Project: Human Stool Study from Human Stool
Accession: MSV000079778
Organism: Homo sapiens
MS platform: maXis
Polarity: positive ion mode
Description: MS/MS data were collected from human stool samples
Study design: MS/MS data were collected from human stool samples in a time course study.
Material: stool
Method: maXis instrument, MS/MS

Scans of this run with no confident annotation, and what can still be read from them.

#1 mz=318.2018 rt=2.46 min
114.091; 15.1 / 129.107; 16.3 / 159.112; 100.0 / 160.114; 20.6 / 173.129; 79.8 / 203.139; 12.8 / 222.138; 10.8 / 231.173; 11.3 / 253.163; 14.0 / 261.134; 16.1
Tentative composition C14H28N3O5+. (p = 0.76).
Assigned peaks: 203.139 = C9H19N2O3+; 173.129 = C8H17N2O2+; 159.112 = C7H15N2O2+; 114.091 = C6H12NO+

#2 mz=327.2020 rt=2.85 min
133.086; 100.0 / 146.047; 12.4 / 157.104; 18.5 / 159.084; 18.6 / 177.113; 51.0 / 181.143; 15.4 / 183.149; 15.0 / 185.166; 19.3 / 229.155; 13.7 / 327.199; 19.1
Precursor loses C6H10O4 to 181.143. No formula scored well. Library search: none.

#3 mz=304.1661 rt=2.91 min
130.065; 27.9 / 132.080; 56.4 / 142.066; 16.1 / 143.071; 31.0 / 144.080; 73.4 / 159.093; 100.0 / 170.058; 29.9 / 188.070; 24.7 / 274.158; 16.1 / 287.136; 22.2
Tentative composition C16H22N3O3+. (p = 0.59).
Chance of each structure for C16H21N3O3 [M+H]+: tryptophylvaline, CC(C)C(NC(=O)C(N)Cc1c[nH]c2ccccc12)C(=O)O: 30%; something else: 70%
Assigned peaks: 287.136 = C16H19N2O3+; 274.158 = C15H20N3O2+; 188.070 = C11H10NO2+; 170.058 = C6H8N3O3+; 159.093 = C10H11N2+; 144.080 = C10H10N+; 143.071 = C7H11O3+; 142.066 = C10H8N+; 132.080 = C9H10N+; 130.065 = C9H8N+

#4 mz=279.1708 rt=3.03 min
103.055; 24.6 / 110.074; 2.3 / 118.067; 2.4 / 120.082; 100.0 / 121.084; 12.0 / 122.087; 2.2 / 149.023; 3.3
Tentatively 2-[[(2S)-2-amino-3-phenylpropanoyl]amino]hexanoic acid, CCCCC(NC(=O)C(N)Cc1ccccc1)C(=O)O or a related isomer (C15H22N2O3, [M+H]+). (p = 0.52).
Assigned peaks: 120.082 = C8H10N+; 103.055 = C8H7+

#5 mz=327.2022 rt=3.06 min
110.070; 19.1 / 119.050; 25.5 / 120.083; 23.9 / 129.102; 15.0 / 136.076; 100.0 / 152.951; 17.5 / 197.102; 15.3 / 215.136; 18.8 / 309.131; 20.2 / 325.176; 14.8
No formula scored well. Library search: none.

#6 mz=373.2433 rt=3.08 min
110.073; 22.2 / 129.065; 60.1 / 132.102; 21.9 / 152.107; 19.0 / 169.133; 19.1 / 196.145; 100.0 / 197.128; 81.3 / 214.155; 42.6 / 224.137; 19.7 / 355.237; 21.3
C17H33N4O5+; most likely C17H32N4O5 as [M+H]+. No structure assigned. A better scan would help confirm this. (p = 0.78).
Assigned peaks: 355.237 = C17H31N4O4+; 214.155 = C10H20N3O2+; 197.128 = C10H17N2O2+; 196.145 = C10H18N3O+; 169.133 = C9H17N2O+; 152.107 = C9H14NO+; 132.102 = C6H14NO2+; 129.065 = C5H9N2O2+

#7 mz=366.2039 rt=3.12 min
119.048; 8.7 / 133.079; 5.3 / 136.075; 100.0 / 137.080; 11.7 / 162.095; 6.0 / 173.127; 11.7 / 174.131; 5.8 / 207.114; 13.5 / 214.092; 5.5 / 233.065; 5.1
Tentatively Tyr-Ala-Leu, CC(C)CC(NC(=O)C(C)NC(=O)C(N)Cc1ccc(O)cc1)C(=O)O or a related isomer (C18H27N3O5, [M+H]+). (p = 0.50).
Chance of each structure for C18H27N3O5 [M+H]+: Tyr-Ala-Leu, CC(C)CC(NC(=O)C(C)NC(=O)C(N)Cc1ccc(O)cc1)C(=O)O: 20%; Tyr-Ala-Ile, CCC(C)C(NC(=O)C(C)NC(=O)C(N)Cc1ccc(O)cc1)C(=O)O: 5%; Tyr-Leu-Ala, CC(C)CC(NC(=O)C(N)Cc1ccc(O)cc1)C(=O)NC(C)C(=O)O: 4%; something else: 71%
Assigned peaks: 207.114 = C11H15N2O2+; 173.127 = C8H17N2O2+; 136.075 = C8H10NO+

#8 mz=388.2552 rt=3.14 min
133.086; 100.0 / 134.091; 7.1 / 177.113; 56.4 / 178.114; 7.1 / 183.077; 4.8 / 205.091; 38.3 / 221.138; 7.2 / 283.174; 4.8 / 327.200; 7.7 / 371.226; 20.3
Likely Octaethylene glycol, OCCOCCOCCOCCOCCOCCOCCOCCO (C16H34O9, [M+NH4]+). (p = 0.88).
Chance of each structure for C16H34O9 [M+NH4]+: Octaethylene glycol, OCCOCCOCCOCCOCCOCCOCCOCCO: 88%; something else: 12%
Assigned peaks: 371.226 = C16H35O9+; 327.200 = C14H31O8+; 283.174 = C12H27O7+; 177.113 = C8H17O4+; 133.086 = C6H13O3+
